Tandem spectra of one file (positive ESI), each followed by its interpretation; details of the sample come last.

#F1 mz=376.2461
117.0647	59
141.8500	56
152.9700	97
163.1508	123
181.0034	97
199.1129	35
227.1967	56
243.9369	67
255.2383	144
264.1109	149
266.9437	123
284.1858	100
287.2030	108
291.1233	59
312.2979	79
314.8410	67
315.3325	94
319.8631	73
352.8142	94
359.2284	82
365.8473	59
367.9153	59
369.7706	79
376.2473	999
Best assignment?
Composition C20H35NNaO4+; not identified further. Another ion of the same compound would help confirm this. Observed at 4.2 min.

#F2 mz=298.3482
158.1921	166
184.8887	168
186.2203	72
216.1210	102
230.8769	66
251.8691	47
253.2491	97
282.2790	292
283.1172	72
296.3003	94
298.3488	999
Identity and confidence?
Ion formula probably C20H44N+. A better scan would help confirm this. Observed at 5.1 min.

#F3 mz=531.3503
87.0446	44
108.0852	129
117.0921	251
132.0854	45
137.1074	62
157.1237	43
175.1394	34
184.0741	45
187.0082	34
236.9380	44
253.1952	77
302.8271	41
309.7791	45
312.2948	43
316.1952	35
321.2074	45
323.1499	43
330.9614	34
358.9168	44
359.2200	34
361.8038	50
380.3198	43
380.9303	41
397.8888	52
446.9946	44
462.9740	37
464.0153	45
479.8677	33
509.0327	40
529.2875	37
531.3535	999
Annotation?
Ion formula probably C26H52NaO9+. Another ion of the same compound would help confirm this. Observed at 4.4 min.

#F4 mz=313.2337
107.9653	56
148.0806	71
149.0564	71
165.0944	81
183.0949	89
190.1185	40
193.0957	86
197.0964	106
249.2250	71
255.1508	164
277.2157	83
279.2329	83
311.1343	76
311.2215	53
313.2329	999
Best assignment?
Composition C16H34NaO4+; not identified further. Another ion of the same compound would help confirm this. Observed at 4.2 min.

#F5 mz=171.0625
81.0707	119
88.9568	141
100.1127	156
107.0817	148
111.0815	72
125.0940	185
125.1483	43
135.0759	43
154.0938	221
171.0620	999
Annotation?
Formula: undetermined. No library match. Observed at 5.0 min.

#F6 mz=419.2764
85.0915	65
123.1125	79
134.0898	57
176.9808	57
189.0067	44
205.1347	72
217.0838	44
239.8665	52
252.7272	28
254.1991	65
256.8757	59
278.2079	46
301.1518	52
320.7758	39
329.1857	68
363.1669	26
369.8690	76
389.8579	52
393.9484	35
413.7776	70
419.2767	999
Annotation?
Ion formula probably C23H40NaO5+. Another ion of the same compound would help confirm this. Observed at 4.7 min.

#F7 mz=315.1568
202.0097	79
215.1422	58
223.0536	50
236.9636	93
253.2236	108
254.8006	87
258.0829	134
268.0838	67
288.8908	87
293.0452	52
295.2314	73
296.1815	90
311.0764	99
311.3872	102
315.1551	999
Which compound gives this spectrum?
Ion formula probably C17H24NaO4+. Another ion of the same compound would help confirm this. Observed at 4.5 min.

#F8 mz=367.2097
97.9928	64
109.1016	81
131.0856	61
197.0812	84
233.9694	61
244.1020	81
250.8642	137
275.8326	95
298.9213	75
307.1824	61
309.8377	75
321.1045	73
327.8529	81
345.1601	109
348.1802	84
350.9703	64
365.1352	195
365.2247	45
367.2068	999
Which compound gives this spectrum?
Ion formula probably C18H32NaO6+. Another ion of the same compound would help confirm this. Observed at 4.5 min.

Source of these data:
Instrument: maXis
Method: RP C18 LC-MS/MS positive, maXis qTOF
Run type: blank
Dataset: AMG 500 antibiotics 09222016
Tags: Fecal, American Gut, antibiotic
